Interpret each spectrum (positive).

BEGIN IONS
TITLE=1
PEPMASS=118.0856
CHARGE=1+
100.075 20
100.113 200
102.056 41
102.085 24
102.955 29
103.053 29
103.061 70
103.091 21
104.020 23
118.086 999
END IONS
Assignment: Best ion formula, uncertain: C5H12NO2+. RT 0.9 min.

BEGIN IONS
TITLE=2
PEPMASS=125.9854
101.925 77
108.958 999 CHO4S+
108.972 183
110.993 255
END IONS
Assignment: Best ion formula, uncertain: CH4NO4S+. Estimated probability 0.84. RT 6.8 min.

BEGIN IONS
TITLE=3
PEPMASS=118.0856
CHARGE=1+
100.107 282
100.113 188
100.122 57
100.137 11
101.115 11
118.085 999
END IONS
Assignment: Best ion formula, uncertain: C5H12NO2+. RT 10.8 min.

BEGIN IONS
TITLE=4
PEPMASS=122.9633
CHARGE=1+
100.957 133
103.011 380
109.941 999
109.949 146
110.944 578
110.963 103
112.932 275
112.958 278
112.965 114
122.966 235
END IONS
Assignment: Likely inorganic or metal-containing ion. This scan alone may not settle the call. Estimated probability 0.70. RT 14.9 min.

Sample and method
Source given for the study: Environmental
Instrument: Agilent 6545 LC/Q-TOF
This injection: material: ex vivo human gut microbiome community; treatment: misoprostol
Title: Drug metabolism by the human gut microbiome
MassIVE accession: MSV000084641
